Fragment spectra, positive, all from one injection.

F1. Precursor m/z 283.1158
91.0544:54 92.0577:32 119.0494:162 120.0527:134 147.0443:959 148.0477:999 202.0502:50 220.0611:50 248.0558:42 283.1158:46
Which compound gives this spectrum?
Ion formula probably C12H20NaO6+. A better scan would help confirm this. Much of the strong signal is not assigned to this ion. It comes off at 526 s.

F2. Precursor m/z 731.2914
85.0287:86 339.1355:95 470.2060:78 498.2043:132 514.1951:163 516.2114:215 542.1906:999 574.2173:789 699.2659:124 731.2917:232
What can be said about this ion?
Mass differences fit CH4O to 699.2659. Fragments with one fitting formula: 85.0287 C4H5O2+. It comes off at 537 s.

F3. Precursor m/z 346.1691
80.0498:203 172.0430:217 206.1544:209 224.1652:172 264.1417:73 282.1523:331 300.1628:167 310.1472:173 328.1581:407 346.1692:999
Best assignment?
Ion C16H28NO5S+, likely [M+H]+ of C16H27NO5S; structure open. It comes off at 528 s.
Assigned peaks: m/z 80.0498 C5H6N+; m/z 172.0430 C7H10NO2S+; m/z 206.1544 C13H20NO+; m/z 224.1652 C13H22NO2+; m/z 264.1417 C15H22NOS+ loss of CH6O4; m/z 282.1523 C15H24NO2S+ loss of CH2O2 + H2O; m/z 300.1628 C15H26NO3S+ loss of CH2O2; m/z 310.1472 C16H24NO3S+ loss of 2 H2O; m/z 328.1581 C16H26NO4S+ loss of H2O; m/z 346.1692 precursor

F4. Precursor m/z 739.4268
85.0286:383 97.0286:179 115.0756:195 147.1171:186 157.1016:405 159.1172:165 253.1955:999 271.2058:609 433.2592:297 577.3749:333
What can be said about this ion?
Tentatively Funkioside C, CC1CCC2(OC1)OC1CC3C4CC=C5CC(OC6OC(CO)C(OC7OC(CO)C(O)C(O)C7O)C(O)C6O)CCC5(C)C4CCC3(C)C1C2C or a related isomer (C39H62O13, [M+H]+). It comes off at 527 s.
Assigned peaks: m/z 85.0286 C4H5O2+; m/z 97.0286 C5H5O2+; m/z 115.0756 C6H11O2+; m/z 147.1171 C11H15+; m/z 157.1016 C12H13+; m/z 159.1172 C12H15+; m/z 253.1955 C19H25+; m/z 271.2058 C19H27O+; m/z 433.2592 C25H37O6+; m/z 577.3749 C33H53O8+
Structure candidates, most likely first: Melongoside F, CC1CCC2(OC1)OC1CC3C4CC=C5CC(OC6OC(CO)C(O)C(O)C6OC6OC(CO)C(O)C(O)C6O)CCC5(C)C4CCC3(C)C1C2C as [M+H]+: 0.10; Funkioside C, CC1CCC2(OC1)OC1CC3C4CC=C5CC(OC6OC(CO)C(OC7OC(CO)C(O)C(O)C7O)C(O)C6O)CCC5(C)C4CCC3(C)C1C2C as [M+H]+: 0.05; CC(CCC1(O)OC2CC3C4CC=C5CC(OC6OC(CO)C(O)C(O)C6O)CCC5(C)C4CCC3(C)C2C1C)COC1OC(CO)C(O)C(O)C1O as [M+H-H2O]+: 0.05; none of these: 0.80

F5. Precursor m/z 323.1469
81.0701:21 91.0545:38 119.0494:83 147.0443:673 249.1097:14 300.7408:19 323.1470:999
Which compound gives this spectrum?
Ion formula probably C15H24NaO6+. It comes off at 553 s.
Assigned peaks: m/z 91.0545 C7H7+; m/z 119.0494 C8H7O+; m/z 147.0443 C9H7O2+; m/z 323.1470 precursor

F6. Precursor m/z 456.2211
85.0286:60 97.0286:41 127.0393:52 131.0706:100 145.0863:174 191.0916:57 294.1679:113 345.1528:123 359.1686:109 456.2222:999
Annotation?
Ion C20H35NNaO9+, likely [M+Na]+ of C20H35NO9; structure open. A better scan would help confirm this. It comes off at 533 s.
Assigned peaks: m/z 85.0286 C4H5O2+; m/z 97.0286 C5H5O2+; m/z 127.0393 C6H7O3+; m/z 131.0706 C6H11O3+; m/z 145.0863 C7H13O3+; m/z 191.0916 C8H15O5+; m/z 294.1679 C14H25NNaO4+; m/z 345.1528 C14H26NaO8+; m/z 359.1686 C15H28NaO8+ loss of C5H7NO; m/z 456.2222 precursor

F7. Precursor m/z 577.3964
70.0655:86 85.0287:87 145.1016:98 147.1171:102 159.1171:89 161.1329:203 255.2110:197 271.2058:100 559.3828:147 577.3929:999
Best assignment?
Ion C33H54NO7+, likely [M+H]+ of C33H53NO7; structure open. The selected precursor is its M+1 isotope peak. It comes off at 517 s.

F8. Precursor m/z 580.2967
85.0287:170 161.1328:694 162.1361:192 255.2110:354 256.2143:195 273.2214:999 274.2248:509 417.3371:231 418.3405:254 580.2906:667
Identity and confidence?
Fragments with one fitting formula: 161.1328 C12H17+, 85.0287 C4H5O2+. It comes off at 550 s.

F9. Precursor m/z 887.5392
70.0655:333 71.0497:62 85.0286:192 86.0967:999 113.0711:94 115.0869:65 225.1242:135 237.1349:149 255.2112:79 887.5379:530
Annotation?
Ion formula probably C43H71N10O10+. It comes off at 533 s.
Assigned peaks: m/z 70.0655 C4H8N+; m/z 71.0497 C4H7O+; m/z 85.0286 C4H5O2+; m/z 86.0967 C5H12N+; m/z 113.0711 C5H9N2O+; m/z 115.0869 C5H11N2O+; m/z 225.1242 C11H17N2O3+; m/z 237.1349 C11H17N4O2+; m/z 255.2112 C19H27+; m/z 887.5379 precursor

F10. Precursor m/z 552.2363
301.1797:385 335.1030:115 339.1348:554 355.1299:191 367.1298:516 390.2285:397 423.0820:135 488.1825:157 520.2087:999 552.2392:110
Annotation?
Ion C29H34N3O8+, likely [M+H]+ of C29H33N3O8; structure open. A better scan would help confirm this. It comes off at 536 s.
Assigned peaks: m/z 301.1797 C19H25O3+; m/z 335.1030 C19H15N2O4+; m/z 339.1348 C19H19N2O4+; m/z 355.1299 C19H19N2O5+; m/z 367.1298 C20H19N2O5+; m/z 423.0820 C21H15N2O8+; m/z 488.1825 C27H26N3O6+ loss of C2H8O2; m/z 520.2087 C28H30N3O7+ loss of CH4O; m/z 552.2392 precursor

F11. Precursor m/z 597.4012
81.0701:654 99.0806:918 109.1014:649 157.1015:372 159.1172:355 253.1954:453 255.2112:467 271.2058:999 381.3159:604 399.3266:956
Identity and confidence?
Ion C33H57O9+, likely [M+H]+ of C33H56O9; structure open. It comes off at 527 s.
Assigned peaks: m/z 81.0701 C6H9+; m/z 99.0806 C6H11O+; m/z 109.1014 C8H13+; m/z 157.1015 C12H13+; m/z 159.1172 C12H15+; m/z 253.1954 C19H25+; m/z 255.2112 C19H27+; m/z 271.2058 C19H27O+; m/z 399.3266 C27H43O2+

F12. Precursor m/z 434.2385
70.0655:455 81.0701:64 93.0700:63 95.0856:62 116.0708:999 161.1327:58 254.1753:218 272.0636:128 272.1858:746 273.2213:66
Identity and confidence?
Ion C20H36NO9+, likely [M+H]+ of C20H35NO9; structure open. It comes off at 526 s.
Assigned peaks: m/z 70.0655 C4H8N+; m/z 81.0701 C6H9+; m/z 93.0700 C7H9+; m/z 95.0856 C7H11+; m/z 116.0708 C5H10NO2+; m/z 161.1327 C12H17+; m/z 254.1753 C14H24NO3+; m/z 272.1858 C14H26NO4+; m/z 273.2213 C19H29O+

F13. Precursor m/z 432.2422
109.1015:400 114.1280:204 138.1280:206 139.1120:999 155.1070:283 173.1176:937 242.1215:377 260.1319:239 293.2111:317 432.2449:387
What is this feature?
Ion formula probably C21H38NO6S+. A better scan would help confirm this. It comes off at 550 s.
Assigned peaks: m/z 109.1015 C8H13+; m/z 114.1280 C7H16N+; m/z 138.1280 C9H16N+; m/z 139.1120 C9H15O+; m/z 155.1070 C9H15O2+; m/z 173.1176 C9H17O3+; m/z 242.1215 C12H20NO2S+; m/z 260.1319 C12H22NO3S+; m/z 293.2111 C18H29O3+; m/z 432.2449 precursor

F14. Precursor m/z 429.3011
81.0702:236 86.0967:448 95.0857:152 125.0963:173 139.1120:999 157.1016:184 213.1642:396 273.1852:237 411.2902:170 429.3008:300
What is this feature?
Mass differences fit H2O to 411.2902. Fragments with one fitting formula: 157.1016 C12H13+, 139.1120 C9H15O+, 125.0963 C8H13O+, 95.0857 C7H11+, 86.0967 C5H12N+, 81.0702 C6H9+. It comes off at 521 s.

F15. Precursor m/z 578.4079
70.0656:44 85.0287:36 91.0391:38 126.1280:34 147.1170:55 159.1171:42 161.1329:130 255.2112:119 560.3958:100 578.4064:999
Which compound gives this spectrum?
Tentatively CC1CCC2(NC1)OC1CC3C4CCC5CC(OC6OC(CO)C(O)C(O)C6O)CCC5(C)C4CCC3(C)C1C2C or a related isomer (C33H55NO7, [M+H]+). A better scan would help confirm this. It comes off at 519 s.
Assigned peaks: m/z 70.0656 C4H8N+; m/z 85.0287 C4H5O2+; m/z 91.0391 C3H7O3+; m/z 126.1280 C8H16N+; m/z 147.1170 C11H15+; m/z 159.1171 C12H15+; m/z 161.1329 C12H17+; m/z 255.2112 C19H27+; m/z 560.3958 C33H54NO6+ loss of H2O; m/z 578.4064 precursor
Structure candidates for C33H55NO7 [M+H]+, most likely first: CC1CCC2(NC1)OC1CC3C4CCC5CC(OC6OC(CO)C(O)C(O)C6O)CCC5(C)C4CCC3(C)C1C2C: 0.62; none of these: 0.38

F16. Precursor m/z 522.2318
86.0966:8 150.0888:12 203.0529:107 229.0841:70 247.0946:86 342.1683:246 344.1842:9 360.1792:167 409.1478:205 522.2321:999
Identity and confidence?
Ion C24H37NNaO10+, likely [M+Na]+ of C24H37NO10; structure open. It comes off at 531 s.
Assigned peaks: m/z 150.0888 C7H13NNaO+; m/z 203.0529 C6H12NaO6+; m/z 229.0841 C12H14NaO3+; m/z 247.0946 C12H16NaO4+; m/z 342.1683 C18H25NNaO4+; m/z 360.1792 C18H27NNaO5+; m/z 409.1478 C18H26NaO9+; m/z 522.2321 precursor

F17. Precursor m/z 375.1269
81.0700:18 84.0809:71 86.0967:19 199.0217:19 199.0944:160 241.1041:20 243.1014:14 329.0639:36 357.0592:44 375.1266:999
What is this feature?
Mass differences fit C6H8O6 to 199.0944. Fragments with one fitting formula: 86.0967 C5H12N+, 84.0809 C5H10N+, 81.0700 C6H9+. It comes off at 535 s.

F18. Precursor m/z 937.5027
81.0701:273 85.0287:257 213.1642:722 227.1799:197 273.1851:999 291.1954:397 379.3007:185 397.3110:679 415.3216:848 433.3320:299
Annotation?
Fragments with one fitting formula: 85.0287 C4H5O2+, 81.0701 C6H9+. It comes off at 522 s.

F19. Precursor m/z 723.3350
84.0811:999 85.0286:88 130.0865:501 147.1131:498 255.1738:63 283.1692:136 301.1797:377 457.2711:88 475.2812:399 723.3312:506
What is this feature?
Ranked ion formulas (unconfirmed): C35H51N2O14+ (score 0.68, explains 94%); C36H47N6O10+ (score 0.16, explains 100%). The first would be C35H50N2O14 as [M+H]+. If C35H51N2O14+: assigned ions: 475.2812 C26H39N2O6+, 457.2711 C26H37N2O5+, 301.1797 C19H25O3+, 283.1692 C19H23O2+, 147.1131 C6H15N2O2+, 130.0865 C6H12NO2+, 85.0286 C4H5O2+, 84.0811 C5H10N+. It comes off at 541 s.

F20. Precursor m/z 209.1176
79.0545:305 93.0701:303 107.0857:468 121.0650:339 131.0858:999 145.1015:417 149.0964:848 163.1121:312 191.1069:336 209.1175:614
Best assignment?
Tentatively 12-hydroxyjasmonic acid, O=C(O)CC1CCC(=O)C1CC=CCCO or a related isomer (C12H18O4, [M+H-H2O]+). It comes off at 523 s.
Assigned peaks: m/z 79.0545 C6H7+; m/z 93.0701 C7H9+; m/z 107.0857 C8H11+; m/z 121.0650 C8H9O+ loss of C4H8O2; m/z 131.0858 C10H11+ loss of C2H6O3; m/z 145.1015 C11H13+ loss of CH2O2 + H2O; m/z 149.0964 C10H13O+ loss of C2H4O2; m/z 163.1121 C11H15O+ loss of CH2O2; m/z 191.1069 C12H15O2+ loss of H2O; m/z 209.1175 precursor
Structure candidates for C12H18O4 [M+H-H2O]+, most likely first: 12-hydroxyjasmonic acid, O=C(O)CC1CCC(=O)C1CC=CCCO: 0.23; 4'-hydroxyjasmonic acid, CC(O)C=CCC1C(=O)CCC1CC(=O)O: 0.06; none of these: 0.71

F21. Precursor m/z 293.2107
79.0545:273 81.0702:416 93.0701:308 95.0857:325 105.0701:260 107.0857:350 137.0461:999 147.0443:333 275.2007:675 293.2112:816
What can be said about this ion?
The ion is C18H29O3+. It comes off at 546 s.
Assigned peaks: m/z 79.0545 C6H7+; m/z 81.0702 C6H9+; m/z 93.0701 C7H9+; m/z 95.0857 C7H11+; m/z 105.0701 C8H9+; m/z 107.0857 C8H11+; m/z 147.0443 C9H7O2+; m/z 275.2007 C18H27O2+ loss of H2O; m/z 293.2112 precursor

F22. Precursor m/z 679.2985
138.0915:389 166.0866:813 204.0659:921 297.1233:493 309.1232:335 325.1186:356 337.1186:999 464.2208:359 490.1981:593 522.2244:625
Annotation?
Tentatively Hv-NCC-1, COC(=O)C1C(=O)c2c([nH]c(Cc3[nH]c(C=O)c(C)c3CCO)c2C)C1c1[nH]c(CC2NC(=O)C(C(O)CO)=C2C)c(C)c1CCC(=O)O (C35H42N4O10, [M+H]+). It comes off at 535 s.
Assigned peaks: m/z 138.0915 C8H12NO+; m/z 166.0866 C9H12NO2+; m/z 204.0659 C11H10NO3+; m/z 297.1233 C17H17N2O3+; m/z 309.1232 C18H17N2O3+; m/z 325.1186 C18H17N2O4+; m/z 337.1186 C19H17N2O4+; m/z 490.1981 C27H28N3O6+; m/z 522.2244 C28H32N3O7+
Structure candidates for C35H42N4O10 [M+H]+, most likely first: Hv-NCC-1, COC(=O)C1C(=O)c2c([nH]c(Cc3[nH]c(C=O)c(C)c3CCO)c2C)C1c1[nH]c(CC2NC(=O)C(C(O)CO)=C2C)c(C)c1CCC(=O)O: 0.58; none of these: 0.42

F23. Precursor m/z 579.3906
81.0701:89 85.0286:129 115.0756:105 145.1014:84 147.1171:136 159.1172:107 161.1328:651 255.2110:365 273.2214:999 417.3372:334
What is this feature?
Likely Timosaponin a1, CC1CCC2(OC1)OC1CC3C4CCC5CC(OC6OC(CO)C(O)C(O)C6O)CCC5(C)C4CCC3(C)C1C2C or a close isomer (C33H54O8, [M+H]+). It comes off at 550 s.
Assigned peaks: m/z 81.0701 C6H9+; m/z 85.0286 C4H5O2+; m/z 115.0756 C6H11O2+; m/z 145.1014 C11H13+; m/z 147.1171 C11H15+; m/z 159.1172 C12H15+; m/z 161.1328 C12H17+; m/z 255.2110 C19H27+; m/z 273.2214 C19H29O+; m/z 417.3372 C27H45O3+
Structure candidates, most likely first: Timosaponin a1, CC1CCC2(OC1)OC1CC3C4CCC5CC(OC6OC(CO)C(O)C(O)C6O)CCC5(C)C4CCC3(C)C1C2C as [M+H]+: 0.09; Asparagoside B, CC(CCC1(O)OC2CC3C4CCC5CC(O)CCC5(C)C4CCC3(C)C2C1C)COC1OC(CO)C(O)C(O)C1O as [M+H-H2O]+: 0.04; CC1CCC2(OC1)OC1CC3C4CCC5CC(OC(O)C(O)=C(O)C(O)CCO)CCC5(C)C4CCC3(C)C1C2C as [M+H]+: 0.04; none of these: 0.83

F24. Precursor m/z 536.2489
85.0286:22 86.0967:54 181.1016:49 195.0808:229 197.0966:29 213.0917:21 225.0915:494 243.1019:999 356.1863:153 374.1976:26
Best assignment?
Ion C27H38NO10+, likely [M+H]+ of C27H37NO10; structure open. It comes off at 521 s.
Assigned peaks: m/z 86.0967 C5H12N+; m/z 181.1016 C14H13+; m/z 195.0808 C14H11O+; m/z 225.0915 C15H13O2+; m/z 243.1019 C15H15O3+; m/z 356.1863 C21H26NO4+

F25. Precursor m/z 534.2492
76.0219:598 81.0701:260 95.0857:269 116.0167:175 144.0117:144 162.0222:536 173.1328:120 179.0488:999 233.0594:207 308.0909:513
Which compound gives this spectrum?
Ion C23H40N3O9S+, likely [M+H]+ of C23H39N3O9S; structure open. It comes off at 542 s.
Assigned peaks: m/z 76.0219 C2H6NS+; m/z 81.0701 C6H9+; m/z 95.0857 C7H11+; m/z 116.0167 C4H6NOS+; m/z 144.0117 C5H6NO2S+; m/z 162.0222 C5H8NO3S+; m/z 173.1328 C13H17+; m/z 308.0909 C10H18N3O6S+

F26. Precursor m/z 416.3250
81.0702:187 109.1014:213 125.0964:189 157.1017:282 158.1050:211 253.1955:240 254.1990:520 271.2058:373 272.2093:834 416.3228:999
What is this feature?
Ion formula probably C27H43O3+. The selected precursor is its M+1 isotope peak. It comes off at 528 s.

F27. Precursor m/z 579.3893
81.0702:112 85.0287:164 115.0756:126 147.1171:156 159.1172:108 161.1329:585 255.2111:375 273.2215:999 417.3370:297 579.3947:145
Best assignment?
Likely Timosaponin a1, CC1CCC2(OC1)OC1CC3C4CCC5CC(OC6OC(CO)C(O)C(O)C6O)CCC5(C)C4CCC3(C)C1C2C or a close isomer (C33H54O8, [M+H]+). It comes off at 526 s.
Assigned peaks: m/z 81.0702 C6H9+; m/z 85.0287 C4H5O2+; m/z 115.0756 C6H11O2+; m/z 147.1171 C11H15+; m/z 159.1172 C12H15+; m/z 161.1329 C12H17+; m/z 255.2111 C19H27+; m/z 273.2215 C19H29O+; m/z 417.3370 C27H45O3+; m/z 579.3947 precursor
Structure candidates, most likely first: Timosaponin a1, CC1CCC2(OC1)OC1CC3C4CCC5CC(OC6OC(CO)C(O)C(O)C6O)CCC5(C)C4CCC3(C)C1C2C as [M+H]+: 0.09; Asparagoside B, CC(CCC1(O)OC2CC3C4CCC5CC(O)CCC5(C)C4CCC3(C)C2C1C)COC1OC(CO)C(O)C(O)C1O as [M+H-H2O]+: 0.04; CC1CCC2(OC1)OC1CC3C4CCC5CC(OC(O)C(O)=C(O)C(O)CCO)CCC5(C)C4CCC3(C)C1C2C as [M+H]+: 0.04; none of these: 0.83

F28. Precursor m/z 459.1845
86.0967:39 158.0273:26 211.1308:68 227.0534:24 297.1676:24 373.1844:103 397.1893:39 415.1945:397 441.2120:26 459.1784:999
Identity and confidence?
Mass differences fit CO2 to 415.1945, C3H2O3 to 373.1844. Fragments with one fitting formula: 86.0967 C5H12N+. It comes off at 529 s.

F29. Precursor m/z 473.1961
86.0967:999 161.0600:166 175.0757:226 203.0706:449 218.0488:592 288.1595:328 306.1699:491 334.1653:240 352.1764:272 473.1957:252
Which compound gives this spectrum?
Ranked ion formulas (unconfirmed): C21H33N2O8S+ (score 0.59, explains 100%). If C21H33N2O8S+: assigned ions: 352.1764 C18H26NO6+, 334.1653 C18H24NO5+, 306.1699 C17H24NO4+, 288.1595 C17H22NO3+, 218.0488 C8H12NO4S+, 203.0706 C12H11O3+, 175.0757 C11H11O2+, 161.0600 C10H9O2+, 86.0967 C5H12N+. It comes off at 521 s.

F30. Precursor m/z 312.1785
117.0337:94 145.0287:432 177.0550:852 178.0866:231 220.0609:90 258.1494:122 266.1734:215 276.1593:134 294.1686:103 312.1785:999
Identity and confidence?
The ion is C14H27NNaO5+. This ion alone may not settle the call. It comes off at 534 s.

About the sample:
Source: Solanum lycopersicum
Mass spectrometer: Q Exactive
Extract: methanol-water (1:1)
Method: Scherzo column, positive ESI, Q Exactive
Material: Locular Tissue
Title: Tomato Endophyte Positive Mode
